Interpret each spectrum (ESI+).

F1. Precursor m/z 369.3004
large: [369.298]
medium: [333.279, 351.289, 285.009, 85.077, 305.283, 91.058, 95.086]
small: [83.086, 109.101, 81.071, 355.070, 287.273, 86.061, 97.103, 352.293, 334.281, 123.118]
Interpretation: Low-mass fragments fit 109.101 C8H13+, 95.086 C7H11+, 86.061 C4H8NO+, 85.077 C4H9N2+, 83.086 C6H11+, 81.071 C6H9+. Formula: undetermined. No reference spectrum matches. Retention time: 5.8 min.

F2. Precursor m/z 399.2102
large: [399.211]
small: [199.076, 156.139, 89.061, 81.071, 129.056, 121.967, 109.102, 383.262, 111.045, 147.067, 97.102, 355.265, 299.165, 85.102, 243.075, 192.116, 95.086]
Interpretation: Low-mass fragments fit 156.139 C9H18NO+, 147.067 C7H7N4+. Formula: undetermined. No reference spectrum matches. Retention time: 5.8 min.

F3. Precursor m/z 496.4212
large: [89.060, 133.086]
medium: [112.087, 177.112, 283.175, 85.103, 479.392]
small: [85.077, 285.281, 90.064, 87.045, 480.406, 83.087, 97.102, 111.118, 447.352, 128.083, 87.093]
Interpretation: C26H58NO7+; most likely C26H54O7 as [M+NH4]+. No structure assigned. A better scan would help confirm this. Retention time: 5.8 min.
Candidates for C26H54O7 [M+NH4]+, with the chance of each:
  3,6,9,12,15,18-Hexaoxadotriacontan-1-ol, CCCCCCCCCCCCCCOCCOCCOCCOCCOCCOCCO (0.28)
  CCCCCCCCCCCCC(C)OCCOCCOCCOCCOCCOCCO (in silico) (0.05)
  other (0.67)

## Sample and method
Listed for the study as a whole: Homo sapiens, environmental samples
Instrument: Orbitrap (Q-Exactive)
Study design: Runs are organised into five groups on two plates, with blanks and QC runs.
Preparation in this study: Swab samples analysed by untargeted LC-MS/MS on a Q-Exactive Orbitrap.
Material: swab
